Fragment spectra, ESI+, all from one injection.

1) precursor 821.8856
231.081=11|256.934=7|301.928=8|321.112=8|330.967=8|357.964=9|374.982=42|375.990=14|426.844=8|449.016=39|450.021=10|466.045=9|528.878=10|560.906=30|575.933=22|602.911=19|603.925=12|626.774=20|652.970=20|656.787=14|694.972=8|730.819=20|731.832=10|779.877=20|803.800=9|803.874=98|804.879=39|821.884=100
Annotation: Neutral losses: H2O to 803.874, C2H2O to 779.877. It comes off at 1.9 min.

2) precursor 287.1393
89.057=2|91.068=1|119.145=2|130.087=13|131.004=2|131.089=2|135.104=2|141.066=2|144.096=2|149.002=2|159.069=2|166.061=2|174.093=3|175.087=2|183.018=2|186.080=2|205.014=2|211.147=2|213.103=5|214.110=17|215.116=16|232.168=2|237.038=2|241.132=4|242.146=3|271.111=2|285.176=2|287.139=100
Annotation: C16H19N2O3+; most likely C16H18N2O3 as [M+H]+. No structure assigned. It comes off at 2.5 min.

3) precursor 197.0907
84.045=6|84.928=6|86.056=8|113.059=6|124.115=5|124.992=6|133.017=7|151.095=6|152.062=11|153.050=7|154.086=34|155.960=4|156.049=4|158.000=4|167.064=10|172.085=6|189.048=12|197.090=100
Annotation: Ion formula probably C7H14N2NaO3+. This ion alone may not settle the call. It comes off at 2.5 min.

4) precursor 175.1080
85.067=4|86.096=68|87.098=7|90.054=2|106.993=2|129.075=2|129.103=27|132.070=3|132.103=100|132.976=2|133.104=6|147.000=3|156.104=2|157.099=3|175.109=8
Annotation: Ion formula probably C7H15N2O3+. This spectrum alone may not be enough to confirm it. (p = 0.54). It comes off at 2.5 min.
Assigned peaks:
- m/z 175.109 C7H15N2O3+ (precursor)
- m/z 132.103 C6H14NO2+ (HNCO lost)
- m/z 129.103 C6H13N2O+ (CH2O2 lost)
- m/z 86.096 C5H12N+ (C2H3NO3 lost)
Ranked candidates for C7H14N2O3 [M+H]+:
- CC(C)CC(NC(N)=O)C(=O)O 0.19
- 2-(carbamoylamino)-3-methylpentanoic acid, CCC(C)C(NC(N)=O)C(=O)O 0.04
- not listed 0.77

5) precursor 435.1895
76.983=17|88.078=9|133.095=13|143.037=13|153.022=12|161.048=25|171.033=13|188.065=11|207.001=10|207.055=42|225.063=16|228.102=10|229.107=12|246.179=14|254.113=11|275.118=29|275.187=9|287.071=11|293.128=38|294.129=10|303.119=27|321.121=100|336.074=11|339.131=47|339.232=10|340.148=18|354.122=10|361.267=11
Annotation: Ion formula probably C23H28N2NaO5+. (p = 0.57). It comes off at 2.5 min.
Assigned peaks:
- m/z 339.131 C17H20N2NaO4+ (C6H8O lost)
- m/z 321.121 C17H18N2NaO3+ (C6H10O2 lost)
- m/z 293.128 C16H18N2NaO2+ (C7H10O3 lost)
- m/z 275.118 C18H15N2O+ (C5H13NaO4 lost)
- m/z 229.107 C11H17O5+
- m/z 228.102 C14H14NO2+
- m/z 225.063 C11H10N2NaO2+
- m/z 207.001 C6H4N2NaO5+
- m/z 161.048 C9H7NO2+•
- m/z 143.037 C9H5NO+•

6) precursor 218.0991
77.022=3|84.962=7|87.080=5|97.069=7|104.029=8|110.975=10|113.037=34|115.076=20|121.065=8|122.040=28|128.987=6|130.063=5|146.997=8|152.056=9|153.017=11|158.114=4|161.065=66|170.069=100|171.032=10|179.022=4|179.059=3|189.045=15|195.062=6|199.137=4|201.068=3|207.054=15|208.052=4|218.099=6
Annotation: No confident match or formula. It comes off at 2.5 min.

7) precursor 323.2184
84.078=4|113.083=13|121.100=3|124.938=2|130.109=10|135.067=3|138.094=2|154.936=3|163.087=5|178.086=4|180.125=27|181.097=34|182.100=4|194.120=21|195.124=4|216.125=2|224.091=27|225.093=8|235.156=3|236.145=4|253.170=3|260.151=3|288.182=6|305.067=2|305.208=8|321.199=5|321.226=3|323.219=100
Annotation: Neutral losses: H2O to 305.208, H2O + NH3 to 288.182. Small ions: 135.067 C6H7N4+. It comes off at 2.9 min.

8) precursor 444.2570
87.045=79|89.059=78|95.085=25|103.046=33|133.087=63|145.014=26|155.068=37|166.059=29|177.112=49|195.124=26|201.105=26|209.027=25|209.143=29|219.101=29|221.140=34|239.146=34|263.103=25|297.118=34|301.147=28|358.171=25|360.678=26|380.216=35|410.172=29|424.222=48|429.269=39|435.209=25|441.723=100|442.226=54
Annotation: Small ions: 89.059 C4H9O2+. Often a marker: 89.059 (polyethylene glycol unit); isomers are possible. It comes off at 3.1 min.

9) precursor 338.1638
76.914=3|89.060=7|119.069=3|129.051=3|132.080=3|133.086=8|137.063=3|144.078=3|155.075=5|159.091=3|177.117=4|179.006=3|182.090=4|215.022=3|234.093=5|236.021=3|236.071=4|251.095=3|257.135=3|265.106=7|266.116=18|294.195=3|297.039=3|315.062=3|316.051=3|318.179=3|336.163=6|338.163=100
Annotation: Small ions: 159.091 C10H11N2+, 89.060 C4H9O2+. Often a marker: 159.091 (tryptophan immonium), 89.060 (polyethylene glycol unit); isomers are possible. It comes off at 3.1 min.

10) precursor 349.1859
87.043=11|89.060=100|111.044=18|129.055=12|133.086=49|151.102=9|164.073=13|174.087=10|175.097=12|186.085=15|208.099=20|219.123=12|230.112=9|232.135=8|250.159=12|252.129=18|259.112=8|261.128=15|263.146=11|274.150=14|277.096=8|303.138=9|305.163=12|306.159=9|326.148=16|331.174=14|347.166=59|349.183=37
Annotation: Neutral losses: H2O to 331.174. Small ions: 129.055 C6H9O3+, 89.060 C4H9O2+. Often a marker: 89.060 (polyethylene glycol unit); isomers are possible. It comes off at 3.2 min.

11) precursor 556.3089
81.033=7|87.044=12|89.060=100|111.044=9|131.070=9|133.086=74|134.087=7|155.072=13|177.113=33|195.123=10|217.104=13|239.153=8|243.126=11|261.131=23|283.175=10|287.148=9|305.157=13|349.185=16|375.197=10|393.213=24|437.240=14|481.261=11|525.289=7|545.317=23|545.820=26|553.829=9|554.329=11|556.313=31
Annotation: Small ions: 131.070 C6H11O3+, 111.044 C6H7O2+, 89.060 C4H9O2+, 87.044 C4H7O2+. Often a marker: 89.060 (polyethylene glycol unit); isomers are possible. It comes off at 3.5 min.

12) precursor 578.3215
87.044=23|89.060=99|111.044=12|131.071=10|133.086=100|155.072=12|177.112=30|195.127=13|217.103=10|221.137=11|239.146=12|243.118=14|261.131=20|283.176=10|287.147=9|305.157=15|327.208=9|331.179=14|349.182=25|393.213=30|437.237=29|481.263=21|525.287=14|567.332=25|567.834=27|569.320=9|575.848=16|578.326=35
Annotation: Small ions: 131.071 C6H11O3+, 111.044 C6H7O2+, 89.060 C4H9O2+, 87.044 C4H7O2+. Often a marker: 89.060 (polyethylene glycol unit); isomers are possible. It comes off at 3.5 min.

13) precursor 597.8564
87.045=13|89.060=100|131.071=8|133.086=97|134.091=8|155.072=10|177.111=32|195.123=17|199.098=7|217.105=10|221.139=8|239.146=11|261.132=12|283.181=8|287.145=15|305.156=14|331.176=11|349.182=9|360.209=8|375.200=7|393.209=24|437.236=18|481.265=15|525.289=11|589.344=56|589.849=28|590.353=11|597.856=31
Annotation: Small ions: 131.071 C6H11O3+, 89.060 C4H9O2+. Often a marker: 89.060 (polyethylene glycol unit); isomers are possible. It comes off at 3.5 min.

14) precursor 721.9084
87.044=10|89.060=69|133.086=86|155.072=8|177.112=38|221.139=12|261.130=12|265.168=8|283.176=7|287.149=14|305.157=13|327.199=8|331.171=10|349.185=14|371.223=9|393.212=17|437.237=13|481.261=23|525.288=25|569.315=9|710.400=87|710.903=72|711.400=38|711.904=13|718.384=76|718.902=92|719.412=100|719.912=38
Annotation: Small ions: 89.060 C4H9O2+, 87.044 C4H7O2+. Often a marker: 89.060 (polyethylene glycol unit); isomers are possible. It comes off at 3.7 min.

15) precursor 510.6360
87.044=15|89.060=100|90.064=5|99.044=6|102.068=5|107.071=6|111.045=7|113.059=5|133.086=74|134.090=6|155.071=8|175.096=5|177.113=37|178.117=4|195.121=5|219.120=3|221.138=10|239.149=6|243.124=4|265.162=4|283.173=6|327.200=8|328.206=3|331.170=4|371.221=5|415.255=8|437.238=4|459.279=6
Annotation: Small ions: 155.071 C8H11O3+, 111.045 C6H7O2+, 99.044 C5H7O2+, 89.060 C4H9O2+, 87.044 C4H7O2+. Often a marker: 89.060 (polyethylene glycol unit); isomers are possible. It comes off at 3.8 min.

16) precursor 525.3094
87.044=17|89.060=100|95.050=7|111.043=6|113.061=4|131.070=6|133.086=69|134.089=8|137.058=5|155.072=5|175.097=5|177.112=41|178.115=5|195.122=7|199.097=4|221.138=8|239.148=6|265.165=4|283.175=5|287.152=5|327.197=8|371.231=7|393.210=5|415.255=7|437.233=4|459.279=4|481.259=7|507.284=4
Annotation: Small ions: 131.070 C6H11O3+, 95.050 C6H7O+, 89.060 C4H9O2+, 87.044 C4H7O2+. Often a marker: 89.060 (polyethylene glycol unit); isomers are possible. It comes off at 3.8 min.

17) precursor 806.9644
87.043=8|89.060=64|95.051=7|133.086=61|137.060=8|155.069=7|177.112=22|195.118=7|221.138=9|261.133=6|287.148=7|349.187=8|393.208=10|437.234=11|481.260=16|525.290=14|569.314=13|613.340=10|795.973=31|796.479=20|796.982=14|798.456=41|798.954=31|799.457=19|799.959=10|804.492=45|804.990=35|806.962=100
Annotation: Small ions: 89.060 C4H9O2+. Often a marker: 89.060 (polyethylene glycol unit); isomers are possible. It comes off at 3.8 min.

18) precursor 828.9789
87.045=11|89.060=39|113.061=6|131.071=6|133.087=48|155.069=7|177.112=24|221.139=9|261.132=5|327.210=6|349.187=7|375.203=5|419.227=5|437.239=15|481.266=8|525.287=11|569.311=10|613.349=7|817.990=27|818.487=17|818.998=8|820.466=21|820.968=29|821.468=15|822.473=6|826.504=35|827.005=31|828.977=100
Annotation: Small ions: 131.071 C6H11O3+, 89.060 C4H9O2+. Often a marker: 89.060 (polyethylene glycol unit); isomers are possible. It comes off at 3.8 min.

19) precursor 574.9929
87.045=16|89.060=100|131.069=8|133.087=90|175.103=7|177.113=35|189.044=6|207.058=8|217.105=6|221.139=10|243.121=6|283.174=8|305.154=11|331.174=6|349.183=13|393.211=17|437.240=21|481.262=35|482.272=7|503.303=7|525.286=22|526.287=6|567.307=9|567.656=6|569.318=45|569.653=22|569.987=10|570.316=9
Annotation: Small ions: 89.060 C4H9O2+, 87.045 C4H7O2+. Often a marker: 89.060 (polyethylene glycol unit); isomers are possible. It comes off at 3.8 min.

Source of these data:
Organism or sample type: Homo sapiens
Acquired on: maXis
Study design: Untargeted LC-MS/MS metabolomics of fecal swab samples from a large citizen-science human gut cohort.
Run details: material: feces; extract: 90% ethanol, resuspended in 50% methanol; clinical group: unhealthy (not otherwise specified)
Dataset: AmericanGut3K dataset
Keywords: Fecal
